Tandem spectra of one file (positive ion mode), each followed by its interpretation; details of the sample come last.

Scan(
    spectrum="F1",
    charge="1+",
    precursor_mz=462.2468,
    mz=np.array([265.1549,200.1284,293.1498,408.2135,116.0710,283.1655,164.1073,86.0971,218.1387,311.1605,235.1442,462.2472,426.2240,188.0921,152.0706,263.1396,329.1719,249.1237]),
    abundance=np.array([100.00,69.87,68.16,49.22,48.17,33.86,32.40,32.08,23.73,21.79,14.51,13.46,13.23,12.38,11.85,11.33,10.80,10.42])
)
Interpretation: Low-mass fragments fit 164.1073 C10H14NO+, 116.0710 C5H10NO2+, 86.0971 C5H12N+. No formula scored well. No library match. RT 2.6 min.

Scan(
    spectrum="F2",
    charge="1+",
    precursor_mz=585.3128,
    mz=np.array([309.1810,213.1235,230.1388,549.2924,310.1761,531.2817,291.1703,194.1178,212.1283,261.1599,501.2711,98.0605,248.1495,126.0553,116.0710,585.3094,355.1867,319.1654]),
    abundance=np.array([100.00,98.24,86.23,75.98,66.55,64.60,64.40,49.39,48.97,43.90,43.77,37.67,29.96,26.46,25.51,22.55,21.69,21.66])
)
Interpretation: Losses from the precursor: 2 H2O to 549.2924, 3 H2O to 531.2817. Main product ions: 309.1810 C16H25N2O4+, 230.1388 C11H20NO4+, 213.1235 C10H17N2O3+. Ion C27H45N4O10+, likely [M+H]+ of C27H44N4O10; structure open. RT 2.9 min.
Possible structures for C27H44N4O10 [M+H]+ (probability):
- CC(C)CC(NCC(=O)C(O)C(O)C(O)CO)C(=O)N1CCCC1C(=O)N1CCCC1C(=O)N1CCCC1C(=O)O (in silico) 11%
- CCC(C)C(NCC(=O)C(O)C(O)C(O)CO)C(=O)N1CCCC1C(=O)N1CCCC1C(=O)N1CCCC1C(=O)O (in silico) 3%
- something else 86%

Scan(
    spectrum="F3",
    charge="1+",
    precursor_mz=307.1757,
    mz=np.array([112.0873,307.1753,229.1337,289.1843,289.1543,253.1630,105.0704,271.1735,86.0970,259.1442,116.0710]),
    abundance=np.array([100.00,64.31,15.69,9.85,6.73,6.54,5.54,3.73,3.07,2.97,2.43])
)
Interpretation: Low-mass fragments fit 112.0873 C5H10N3+, 105.0704 C8H9+. No formula scored well. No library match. RT 3.0 min.

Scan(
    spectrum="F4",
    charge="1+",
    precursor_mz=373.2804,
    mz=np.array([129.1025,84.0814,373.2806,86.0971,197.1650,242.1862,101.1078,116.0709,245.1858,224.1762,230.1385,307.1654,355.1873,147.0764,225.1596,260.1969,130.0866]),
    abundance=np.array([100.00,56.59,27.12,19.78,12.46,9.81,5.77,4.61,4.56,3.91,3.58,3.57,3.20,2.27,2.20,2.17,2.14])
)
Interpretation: [M+H]+ of C18H36N4O4; a weak lead is Leu-Lys-Leu, CC(C)CC(N)C(=O)NC(CCCCN)C(=O)NC(CC(C)C)C(=O)O or something close to it. Likely class: Polypeptides. RT 2.6 min.

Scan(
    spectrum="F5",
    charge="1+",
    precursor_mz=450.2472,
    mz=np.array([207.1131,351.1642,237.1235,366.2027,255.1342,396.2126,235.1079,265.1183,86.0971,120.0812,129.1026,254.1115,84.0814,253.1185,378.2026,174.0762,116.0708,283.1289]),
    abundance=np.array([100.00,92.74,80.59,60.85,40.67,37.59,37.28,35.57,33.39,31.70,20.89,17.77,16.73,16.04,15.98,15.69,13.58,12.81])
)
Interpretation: Low-mass fragments fit 129.1026 C6H13N2O+, 120.0812 C8H10N+, 116.0708 C5H10NO2+, 86.0971 C5H12N+, 84.0814 C5H10N+. No formula scored well. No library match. RT 3.1 min.

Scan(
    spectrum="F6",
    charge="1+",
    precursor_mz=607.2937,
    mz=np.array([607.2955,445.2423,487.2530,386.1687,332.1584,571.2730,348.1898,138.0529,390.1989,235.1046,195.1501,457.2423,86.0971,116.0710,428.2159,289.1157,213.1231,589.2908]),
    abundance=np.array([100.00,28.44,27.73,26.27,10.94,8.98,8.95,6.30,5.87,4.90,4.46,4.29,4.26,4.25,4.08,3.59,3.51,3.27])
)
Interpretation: Losses from the precursor: 2 H2O to 571.2730, C6H10O5 to 445.2423. Main product ions: 386.1687 C18H25N3NaO5+, 348.1898 C16H27N3NaO4+, 332.1584 C15H23N3NaO4+, 138.0529 C5H9NNaO2+. Best ion formula, uncertain: C27H44N4NaO10+. RT 2.9 min.
Possible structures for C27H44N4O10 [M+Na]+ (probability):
- CC(C)CC(NCC(=O)C(O)C(O)C(O)CO)C(=O)N1CCCC1C(=O)N1CCCC1C(=O)N1CCCC1C(=O)O (in silico) 10%
- something else 90%

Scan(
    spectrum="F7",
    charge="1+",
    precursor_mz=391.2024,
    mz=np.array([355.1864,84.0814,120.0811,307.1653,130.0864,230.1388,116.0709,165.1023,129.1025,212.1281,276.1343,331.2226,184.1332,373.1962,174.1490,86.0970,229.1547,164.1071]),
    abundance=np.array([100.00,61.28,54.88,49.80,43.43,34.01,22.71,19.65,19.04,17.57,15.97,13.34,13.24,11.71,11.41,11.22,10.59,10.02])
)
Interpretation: Low-mass fragments fit 130.0864 C6H12NO2+, 129.1025 C6H13N2O+, 120.0811 C8H10N+, 116.0709 C5H10NO2+, 86.0970 C5H12N+, 84.0814 C5H10N+. No formula scored well. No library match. RT 2.9 min.

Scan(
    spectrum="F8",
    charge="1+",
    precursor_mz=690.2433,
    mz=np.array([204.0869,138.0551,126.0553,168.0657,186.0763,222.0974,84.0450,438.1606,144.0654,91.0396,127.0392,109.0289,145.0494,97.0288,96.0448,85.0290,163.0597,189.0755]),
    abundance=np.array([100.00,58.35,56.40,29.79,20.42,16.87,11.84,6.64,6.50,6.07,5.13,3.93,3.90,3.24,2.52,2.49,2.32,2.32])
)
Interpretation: Best ion formula, uncertain: C26H44NO20+. Likely class: Organooxygen compounds. RT 2.4 min.

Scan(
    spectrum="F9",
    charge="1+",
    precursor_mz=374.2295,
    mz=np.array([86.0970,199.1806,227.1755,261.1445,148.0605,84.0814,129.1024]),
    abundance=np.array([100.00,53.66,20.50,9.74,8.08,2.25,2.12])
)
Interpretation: Peaks explained: 261.1445 C11H21N2O5+, 227.1755 C12H23N2O2+, 199.1806 C11H23N2O+, 86.0970 C5H12N+. [M+H]+ of C17H31N3O6; a weak lead is Ile-Ile-Glu, CCC(C)C(N)C(=O)NC(C(=O)NC(CCC(=O)O)C(=O)O)C(C)CC or something close to it. RT 2.5 min.
Possible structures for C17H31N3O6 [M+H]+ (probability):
- Ile-Ile-Glu, CCC(C)C(N)C(=O)NC(C(=O)NC(CCC(=O)O)C(=O)O)C(C)CC 17%
- Leu-Leu-Glu, CC(C)CC(N)C(=O)NC(CC(C)C)C(=O)NC(CCC(=O)O)C(=O)O 10%
- Ile-Leu-Glu, CCC(C)C(N)C(=O)NC(CC(C)C)C(=O)NC(CCC(=O)O)C(=O)O 7%
- Leu-Ile-Glu, CCC(C)C(NC(=O)C(N)CC(C)C)C(=O)NC(CCC(=O)O)C(=O)O 5%
- something else 61%

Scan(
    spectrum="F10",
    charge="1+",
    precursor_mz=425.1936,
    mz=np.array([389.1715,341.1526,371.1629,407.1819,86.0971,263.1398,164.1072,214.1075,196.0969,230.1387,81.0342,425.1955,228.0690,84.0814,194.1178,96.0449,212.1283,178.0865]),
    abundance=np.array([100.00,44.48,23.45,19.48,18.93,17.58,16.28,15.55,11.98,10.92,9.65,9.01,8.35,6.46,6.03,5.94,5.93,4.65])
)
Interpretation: Losses from the precursor: 3 H2O to 371.1629, C6H10O5 to 263.1398. Best ion formula, uncertain: C17H33N2O8S+. RT 2.5 min.

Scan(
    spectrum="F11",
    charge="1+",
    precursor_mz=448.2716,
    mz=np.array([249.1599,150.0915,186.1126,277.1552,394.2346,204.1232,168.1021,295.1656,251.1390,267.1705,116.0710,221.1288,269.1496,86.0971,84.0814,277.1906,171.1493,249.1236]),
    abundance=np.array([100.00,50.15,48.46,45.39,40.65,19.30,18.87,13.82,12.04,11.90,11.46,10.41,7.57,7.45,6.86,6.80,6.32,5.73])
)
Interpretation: Low-mass fragments fit 150.0915 C9H12NO+, 116.0710 C5H10NO2+, 86.0971 C5H12N+, 84.0814 C5H10N+. No formula scored well. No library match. RT 3.0 min.

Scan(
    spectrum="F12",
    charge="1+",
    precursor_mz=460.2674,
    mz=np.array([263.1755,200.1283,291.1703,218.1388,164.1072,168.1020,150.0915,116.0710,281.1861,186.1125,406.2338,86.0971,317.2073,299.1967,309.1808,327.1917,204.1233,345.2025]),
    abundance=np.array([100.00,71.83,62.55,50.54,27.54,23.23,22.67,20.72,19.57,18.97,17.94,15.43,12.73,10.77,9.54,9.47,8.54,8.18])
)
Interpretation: Low-mass fragments fit 164.1072 C10H14NO+, 150.0915 C9H12NO+, 116.0710 C5H10NO2+, 86.0971 C5H12N+. No formula scored well. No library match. RT 3.0 min.

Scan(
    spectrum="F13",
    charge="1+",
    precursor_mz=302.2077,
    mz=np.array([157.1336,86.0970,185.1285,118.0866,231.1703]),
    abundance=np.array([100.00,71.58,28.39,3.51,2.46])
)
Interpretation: [M+H]+ of C14H27N3O4; a weak lead is Ala-Ile-Val, CCC(C)C(NC(=O)C(C)N)C(=O)NC(C(=O)O)C(C)C or something close to it. RT 2.8 min.
Possible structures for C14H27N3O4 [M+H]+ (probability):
- Ala-Ile-Val, CCC(C)C(NC(=O)C(C)N)C(=O)NC(C(=O)O)C(C)C 59%
- Ala-Leu-Val, CC(C)CC(NC(=O)C(C)N)C(=O)NC(C(=O)O)C(C)C 6%
- something else 35%

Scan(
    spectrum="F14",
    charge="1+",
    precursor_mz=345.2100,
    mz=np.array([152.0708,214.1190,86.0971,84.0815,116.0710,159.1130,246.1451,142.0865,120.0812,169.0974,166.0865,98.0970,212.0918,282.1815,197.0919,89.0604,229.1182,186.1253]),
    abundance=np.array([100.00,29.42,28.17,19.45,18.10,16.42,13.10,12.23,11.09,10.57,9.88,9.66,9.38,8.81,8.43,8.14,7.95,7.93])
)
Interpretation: Low-mass fragments fit 159.1130 C7H15N2O2+, 142.0865 C7H12NO2+, 120.0812 C8H10N+, 116.0710 C5H10NO2+, 98.0970 C6H12N+, 89.0604 C4H9O2+, 86.0971 C5H12N+, 84.0815 C5H10N+. No formula scored well. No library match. RT 3.1 min.

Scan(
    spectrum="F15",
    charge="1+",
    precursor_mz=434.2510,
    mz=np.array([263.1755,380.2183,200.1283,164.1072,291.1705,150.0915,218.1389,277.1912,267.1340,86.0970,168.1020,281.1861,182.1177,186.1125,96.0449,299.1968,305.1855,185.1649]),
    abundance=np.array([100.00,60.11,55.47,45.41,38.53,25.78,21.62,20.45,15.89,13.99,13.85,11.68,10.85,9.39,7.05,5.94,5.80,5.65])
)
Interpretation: Low-mass fragments fit 164.1072 C10H14NO+, 150.0915 C9H12NO+, 96.0449 C5H6NO+, 86.0970 C5H12N+. No formula scored well. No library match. RT 2.4 min.

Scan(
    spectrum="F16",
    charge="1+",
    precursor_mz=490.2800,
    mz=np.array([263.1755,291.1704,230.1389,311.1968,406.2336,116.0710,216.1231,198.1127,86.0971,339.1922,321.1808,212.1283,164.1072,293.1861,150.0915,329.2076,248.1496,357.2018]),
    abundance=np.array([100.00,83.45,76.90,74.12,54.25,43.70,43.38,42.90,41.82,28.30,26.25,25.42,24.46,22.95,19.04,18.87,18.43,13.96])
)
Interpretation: Low-mass fragments fit 164.1072 C10H14NO+, 150.0915 C9H12NO+, 116.0710 C5H10NO2+, 86.0971 C5H12N+. No formula scored well. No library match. RT 2.9 min.

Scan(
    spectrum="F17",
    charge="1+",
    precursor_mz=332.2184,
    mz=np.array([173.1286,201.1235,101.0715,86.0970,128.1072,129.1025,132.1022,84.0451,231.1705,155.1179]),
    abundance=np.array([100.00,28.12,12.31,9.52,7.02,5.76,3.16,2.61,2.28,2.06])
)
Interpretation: Ion C15H30N3O5+, likely [M+H]+ of C15H29N3O5; structure open. RT 2.9 min.
Possible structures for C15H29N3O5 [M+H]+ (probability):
- Thr-Val-Leu, CC(C)CC(NC(=O)C(NC(=O)C(N)C(C)O)C(C)C)C(=O)O 21%
- Thr-Val-Ile, CCC(C)C(NC(=O)C(NC(=O)C(N)C(C)O)C(C)C)C(=O)O 9%
- something else 70%

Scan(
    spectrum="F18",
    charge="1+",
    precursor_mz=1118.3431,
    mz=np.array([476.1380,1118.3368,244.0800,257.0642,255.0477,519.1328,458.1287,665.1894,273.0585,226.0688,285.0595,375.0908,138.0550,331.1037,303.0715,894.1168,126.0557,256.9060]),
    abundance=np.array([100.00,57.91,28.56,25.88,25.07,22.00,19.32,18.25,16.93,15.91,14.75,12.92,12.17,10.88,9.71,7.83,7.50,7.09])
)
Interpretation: Low-mass fragments fit 138.0550 C7H8NO2+, 126.0557 C6H8NO2+. No formula scored well. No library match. RT 2.5 min.

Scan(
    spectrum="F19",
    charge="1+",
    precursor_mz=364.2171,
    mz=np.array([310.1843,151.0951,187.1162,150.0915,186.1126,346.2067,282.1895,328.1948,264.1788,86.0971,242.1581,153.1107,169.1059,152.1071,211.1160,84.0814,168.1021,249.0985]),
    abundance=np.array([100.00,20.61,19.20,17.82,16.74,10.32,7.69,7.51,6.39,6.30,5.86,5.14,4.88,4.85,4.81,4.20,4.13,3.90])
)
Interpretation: Losses from the precursor: H2O to 346.2067. Low-mass fragments fit 150.0915 C9H12NO+, 86.0971 C5H12N+. No formula scored well. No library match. RT 2.7 min.

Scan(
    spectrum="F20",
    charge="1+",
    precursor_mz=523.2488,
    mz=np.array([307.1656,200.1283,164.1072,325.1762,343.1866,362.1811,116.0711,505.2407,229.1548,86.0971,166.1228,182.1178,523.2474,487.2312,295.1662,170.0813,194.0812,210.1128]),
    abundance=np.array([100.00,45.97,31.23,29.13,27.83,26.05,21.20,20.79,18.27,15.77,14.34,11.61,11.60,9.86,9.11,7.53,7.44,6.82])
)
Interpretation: Losses from the precursor: H2O to 505.2407, C6H12O6 to 343.1866. Low-mass fragments fit 164.1072 C10H14NO+, 116.0711 C5H10NO2+, 86.0971 C5H12N+. No formula scored well. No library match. RT 2.7 min.

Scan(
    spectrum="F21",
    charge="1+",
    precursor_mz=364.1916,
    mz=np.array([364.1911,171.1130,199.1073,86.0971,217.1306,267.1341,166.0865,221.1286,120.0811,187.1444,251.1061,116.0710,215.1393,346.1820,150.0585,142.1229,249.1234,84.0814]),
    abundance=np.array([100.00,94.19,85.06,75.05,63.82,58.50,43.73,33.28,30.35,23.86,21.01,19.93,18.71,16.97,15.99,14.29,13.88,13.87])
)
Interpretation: Losses from the precursor: H2O to 346.1820. Low-mass fragments fit 142.1229 C8H16NO+, 120.0811 C8H10N+, 116.0710 C5H10NO2+, 86.0971 C5H12N+, 84.0814 C5H10N+. Tentative formulas, best first: C15H30N3O5S+, score 0.28. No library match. RT 3.1 min.

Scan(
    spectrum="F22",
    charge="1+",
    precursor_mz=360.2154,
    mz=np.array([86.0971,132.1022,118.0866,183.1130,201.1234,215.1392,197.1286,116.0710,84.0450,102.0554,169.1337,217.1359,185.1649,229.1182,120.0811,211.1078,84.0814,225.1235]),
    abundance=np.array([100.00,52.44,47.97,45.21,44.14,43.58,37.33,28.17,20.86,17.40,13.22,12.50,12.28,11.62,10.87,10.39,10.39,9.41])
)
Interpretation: [M+H]+ of C16H29N3O6; a weak lead is Glu-Val-Ile, CCC(C)C(NC(=O)C(NC(=O)C(N)CCC(=O)O)C(C)C)C(=O)O or something close to it. RT 3.0 min.
Possible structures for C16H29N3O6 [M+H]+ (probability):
- Glu-Val-Ile, CCC(C)C(NC(=O)C(NC(=O)C(N)CCC(=O)O)C(C)C)C(=O)O 25%
- Glu-Val-Leu, CC(C)CC(NC(=O)C(NC(=O)C(N)CCC(=O)O)C(C)C)C(=O)O 13%
- something else 62%

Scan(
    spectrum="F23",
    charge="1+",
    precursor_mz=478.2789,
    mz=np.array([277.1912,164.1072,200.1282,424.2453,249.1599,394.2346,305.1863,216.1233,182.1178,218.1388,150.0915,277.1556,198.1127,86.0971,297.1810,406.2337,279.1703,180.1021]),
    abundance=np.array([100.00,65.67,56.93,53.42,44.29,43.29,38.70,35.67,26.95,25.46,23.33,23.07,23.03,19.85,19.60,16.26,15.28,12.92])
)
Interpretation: Low-mass fragments fit 164.1072 C10H14NO+, 150.0915 C9H12NO+, 86.0971 C5H12N+. No formula scored well. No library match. RT 2.8 min.

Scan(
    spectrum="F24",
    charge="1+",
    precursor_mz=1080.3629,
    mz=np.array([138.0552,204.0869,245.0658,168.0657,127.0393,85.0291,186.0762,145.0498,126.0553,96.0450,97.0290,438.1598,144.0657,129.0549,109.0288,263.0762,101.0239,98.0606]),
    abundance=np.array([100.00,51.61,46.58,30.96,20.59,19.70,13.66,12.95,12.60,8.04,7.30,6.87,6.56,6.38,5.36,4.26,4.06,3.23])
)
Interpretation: Low-mass fragments fit 144.0657 C6H10NO3+, 138.0552 C7H8NO2+, 129.0549 C6H9O3+, 127.0393 C6H7O3+, 126.0553 C6H8NO2+, 97.0290 C5H5O2+, 96.0450 C5H6NO+, 85.0291 C4H5O2+. No formula scored well. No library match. RT 3.0 min.

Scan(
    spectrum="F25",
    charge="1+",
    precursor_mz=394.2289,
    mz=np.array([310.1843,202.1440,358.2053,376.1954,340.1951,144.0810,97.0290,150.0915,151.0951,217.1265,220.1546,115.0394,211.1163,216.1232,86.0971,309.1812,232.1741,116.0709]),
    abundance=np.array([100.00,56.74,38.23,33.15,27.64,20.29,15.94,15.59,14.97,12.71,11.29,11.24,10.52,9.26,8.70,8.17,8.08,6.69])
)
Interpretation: Low-mass fragments fit 150.0915 C9H12NO+, 144.0810 C10H10N+, 116.0709 C5H10NO2+, 115.0394 C5H7O3+, 97.0290 C5H5O2+, 86.0971 C5H12N+. No formula scored well. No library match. RT 2.4 min.

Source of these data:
Source: Mus musculus
Instrument: Q Exactive
Study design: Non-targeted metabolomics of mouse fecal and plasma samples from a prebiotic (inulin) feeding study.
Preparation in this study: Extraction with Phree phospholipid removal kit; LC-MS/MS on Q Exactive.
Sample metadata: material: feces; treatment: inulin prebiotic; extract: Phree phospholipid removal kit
Study: Plasma and Fecal Samples
Accession: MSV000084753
